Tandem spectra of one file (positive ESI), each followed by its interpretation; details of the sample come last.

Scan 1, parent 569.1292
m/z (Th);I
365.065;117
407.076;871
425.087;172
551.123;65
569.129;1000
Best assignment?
Tentative composition C28H25O13+. tR 257 s.
Fragment ions: 365.065 = C20H13O7+ | 407.076 = C22H15O8+ | 425.087 = C22H17O9+ | 569.129 = C28H25O13+ precursor

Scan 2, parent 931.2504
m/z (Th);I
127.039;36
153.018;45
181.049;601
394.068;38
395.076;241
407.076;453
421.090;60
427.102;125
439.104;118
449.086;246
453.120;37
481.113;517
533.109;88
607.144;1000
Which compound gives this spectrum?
Tentative composition C43H47O23+. tR 257 s.
Fragment ions: 153.018 = C7H5O4+ | 181.049 = C9H9O4+ | 395.076 = C21H15O8+ | 407.076 = C22H15O8+ | 421.090 = C23H17O8+ | 427.102 = C22H19O9+ | 439.104 = C23H19O9+ | 449.086 = C24H17O9+ | 481.113 = C25H21O10+ | 533.109 = C28H21O11+ | 607.144 = C31H27O13+

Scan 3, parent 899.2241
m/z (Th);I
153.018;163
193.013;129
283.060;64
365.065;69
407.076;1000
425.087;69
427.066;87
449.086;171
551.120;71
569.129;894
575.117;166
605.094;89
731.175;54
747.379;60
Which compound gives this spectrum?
C42H43O22+; most likely C42H42O22 as [M+H]+. No structure assigned. tR 258 s.
Fragment ions: 153.018 = C7H5O4+ | 193.013 = C9H5O5+ | 283.060 = C16H11O5+ | 365.065 = C20H13O7+ | 407.076 = C22H15O8+ | 425.087 = C22H17O9+ | 427.066 = C21H15O10+ | 449.086 = C24H17O9+ | 551.120 = C28H23O12+ | 569.129 = C28H25O13+ | 575.117 = C30H23O12+ | 605.094 = C30H21O14+ | 731.175 = C41H31O13+

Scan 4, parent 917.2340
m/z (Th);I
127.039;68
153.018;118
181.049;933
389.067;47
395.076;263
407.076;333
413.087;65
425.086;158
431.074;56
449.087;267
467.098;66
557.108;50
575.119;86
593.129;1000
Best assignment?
Tentative composition C42H45O23+. tR 258 s.
Fragment ions: 127.039 = C6H7O3+ | 153.018 = C7H5O4+ | 181.049 = C9H9O4+ | 389.067 = C22H13O7+ | 395.076 = C21H15O8+ | 407.076 = C22H15O8+ | 413.087 = C21H17O9+ | 425.086 = C22H17O9+ | 449.087 = C24H17O9+ | 467.098 = C24H19O10+ | 557.108 = C30H21O11+ | 575.119 = C30H23O12+ | 593.129 = C30H25O13+

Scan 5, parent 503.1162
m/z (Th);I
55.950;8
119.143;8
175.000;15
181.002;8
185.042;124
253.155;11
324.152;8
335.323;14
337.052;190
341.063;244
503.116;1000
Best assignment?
[M+Na]+ of C22H24O12; a weak lead is COc1c(O)cc(C2CC(=O)c3c(O)cc(OC4OC(CO)C(O)C(O)C4O)cc3O2)cc1O or something close to it. Likely class: Flavonoids. tR 258 s.
Fragment ions: 175.000 = C7H4NaO4+ | 185.042 = C6H10NaO5+ | 337.052 = C13H14NaO9+ | 341.063 = C16H14NaO7+ | 503.116 = C22H24NaO12+ precursor

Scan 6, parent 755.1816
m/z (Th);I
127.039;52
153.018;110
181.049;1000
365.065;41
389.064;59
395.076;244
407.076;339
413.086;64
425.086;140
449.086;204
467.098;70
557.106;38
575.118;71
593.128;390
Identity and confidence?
C36H35O18+; most likely C36H34O18 as [M+H]+. No structure assigned. tR 258 s.
Fragment ions: 127.039 = C6H7O3+ | 153.018 = C7H5O4+ | 181.049 = C9H9O4+ | 365.065 = C20H13O7+ | 389.064 = C22H13O7+ | 395.076 = C21H15O8+ | 407.076 = C22H15O8+ | 413.086 = C21H17O9+ | 425.086 = C22H17O9+ | 449.086 = C24H17O9+ | 467.098 = C24H19O10+ | 575.118 = C30H23O12+ | 593.128 = C30H25O13+

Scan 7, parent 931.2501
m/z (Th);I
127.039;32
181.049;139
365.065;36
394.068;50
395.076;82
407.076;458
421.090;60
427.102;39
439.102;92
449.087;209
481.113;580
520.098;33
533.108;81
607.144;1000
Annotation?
Tentative composition C43H47O23+. tR 258 s.
Fragment ions: 181.049 = C9H9O4+ | 395.076 = C21H15O8+ | 407.076 = C22H15O8+ | 439.102 = C23H19O9+ | 449.087 = C24H17O9+ | 481.113 = C25H21O10+ | 533.108 = C28H21O11+ | 607.144 = C31H27O13+

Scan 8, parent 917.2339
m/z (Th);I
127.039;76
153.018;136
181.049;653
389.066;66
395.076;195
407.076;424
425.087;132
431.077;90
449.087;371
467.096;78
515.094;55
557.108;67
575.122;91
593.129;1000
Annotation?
C42H45O23+; most likely C42H44O23 as [M+H]+. No structure assigned. tR 259 s.
Fragment ions: 127.039 = C6H7O3+ | 153.018 = C7H5O4+ | 181.049 = C9H9O4+ | 389.066 = C22H13O7+ | 395.076 = C21H15O8+ | 407.076 = C22H15O8+ | 425.087 = C22H17O9+ | 431.077 = C24H15O8+ | 449.087 = C24H17O9+ | 467.096 = C24H19O10+ | 557.108 = C30H21O11+ | 593.129 = C30H25O13+

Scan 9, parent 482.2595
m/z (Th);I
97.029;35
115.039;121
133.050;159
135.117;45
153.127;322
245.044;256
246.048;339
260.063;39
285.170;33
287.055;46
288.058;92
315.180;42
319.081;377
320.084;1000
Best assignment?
C21H40NO11+; most likely C21H36O11 as [M+NH4]+. No structure assigned. Much of the strong signal is not assigned to this ion. tR 259 s.

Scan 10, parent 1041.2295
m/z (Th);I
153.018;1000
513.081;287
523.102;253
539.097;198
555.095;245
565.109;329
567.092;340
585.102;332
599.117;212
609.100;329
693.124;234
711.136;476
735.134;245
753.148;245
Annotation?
C51H45O24+; most likely C51H44O24 as [M+H]+. No structure assigned. tR 259 s.
Fragment ions: 153.018 = C7H5O4+ | 513.081 = C28H17O10+ | 585.102 = C31H21O12+ | 599.117 = C32H23O12+ | 693.124 = C37H25O14+ | 711.136 = C37H27O15+ | 735.134 = C39H27O15+ | 753.148 = C39H29O16+

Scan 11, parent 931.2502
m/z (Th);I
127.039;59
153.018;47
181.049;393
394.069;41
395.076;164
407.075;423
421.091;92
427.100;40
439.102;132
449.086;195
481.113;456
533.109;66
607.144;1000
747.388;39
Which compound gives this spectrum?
Tentative composition C43H47O23+. tR 260 s.
Fragment ions: 127.039 = C6H7O3+ | 153.018 = C7H5O4+ | 181.049 = C9H9O4+ | 395.076 = C21H15O8+ | 407.075 = C22H15O8+ | 421.091 = C23H17O8+ | 439.102 = C23H19O9+ | 449.086 = C24H17O9+ | 481.113 = C25H21O10+ | 533.109 = C28H21O11+ | 607.144 = C31H27O13+

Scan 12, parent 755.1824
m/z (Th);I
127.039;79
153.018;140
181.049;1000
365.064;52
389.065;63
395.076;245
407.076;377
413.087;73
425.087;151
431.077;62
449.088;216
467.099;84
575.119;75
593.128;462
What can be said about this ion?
C36H35O18+; most likely C36H34O18 as [M+H]+. No structure assigned. tR 260 s.
Fragment ions: 127.039 = C6H7O3+ | 153.018 = C7H5O4+ | 181.049 = C9H9O4+ | 365.064 = C20H13O7+ | 389.065 = C22H13O7+ | 395.076 = C21H15O8+ | 407.076 = C22H15O8+ | 413.087 = C21H17O9+ | 425.087 = C22H17O9+ | 431.077 = C24H15O8+ | 449.088 = C24H17O9+ | 467.099 = C24H19O10+ | 575.119 = C30H23O12+ | 593.128 = C30H25O13+

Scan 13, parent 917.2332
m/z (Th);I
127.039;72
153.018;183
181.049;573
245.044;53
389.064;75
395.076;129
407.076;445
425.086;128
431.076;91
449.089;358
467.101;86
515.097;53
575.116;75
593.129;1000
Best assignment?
C42H45O23+; most likely C42H44O23 as [M+H]+. No structure assigned. tR 260 s.
Fragment ions: 127.039 = C6H7O3+ | 153.018 = C7H5O4+ | 181.049 = C9H9O4+ | 245.044 = C13H9O5+ | 395.076 = C21H15O8+ | 407.076 = C22H15O8+ | 425.086 = C22H17O9+ | 431.076 = C24H15O8+ | 449.089 = C24H17O9+ | 515.097 = C28H19O10+ | 575.116 = C30H23O12+ | 593.129 = C30H25O13+

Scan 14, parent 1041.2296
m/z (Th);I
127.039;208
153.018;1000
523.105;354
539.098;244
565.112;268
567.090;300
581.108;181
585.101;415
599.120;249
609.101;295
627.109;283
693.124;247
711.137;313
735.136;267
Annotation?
C51H45O24+; most likely C51H44O24 as [M+H]+. No structure assigned. tR 261 s.
Fragment ions: 127.039 = C6H7O3+ | 153.018 = C7H5O4+ | 581.108 = C32H21O11+ | 585.101 = C31H21O12+ | 599.120 = C32H23O12+ | 609.101 = C33H21O12+ | 693.124 = C37H25O14+ | 711.137 = C37H27O15+ | 735.136 = C39H27O15+

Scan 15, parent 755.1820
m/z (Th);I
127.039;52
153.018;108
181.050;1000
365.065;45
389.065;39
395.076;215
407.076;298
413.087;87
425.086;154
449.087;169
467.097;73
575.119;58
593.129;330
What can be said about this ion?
C36H35O18+; most likely C36H34O18 as [M+H]+. No structure assigned. tR 261 s.
Fragment ions: 127.039 = C6H7O3+ | 153.018 = C7H5O4+ | 181.050 = C9H9O4+ | 365.065 = C20H13O7+ | 395.076 = C21H15O8+ | 407.076 = C22H15O8+ | 413.087 = C21H17O9+ | 425.086 = C22H17O9+ | 449.087 = C24H17O9+ | 467.097 = C24H19O10+ | 575.119 = C30H23O12+ | 593.129 = C30H25O13+

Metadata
Organism: Malus domestica
Instrument: Orbitrap Fusion
Study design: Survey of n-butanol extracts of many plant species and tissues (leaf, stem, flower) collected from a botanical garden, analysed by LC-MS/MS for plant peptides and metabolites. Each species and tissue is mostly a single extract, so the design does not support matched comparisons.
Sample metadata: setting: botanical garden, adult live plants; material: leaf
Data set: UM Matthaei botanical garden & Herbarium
Keywords: Plant peptides
MassIVE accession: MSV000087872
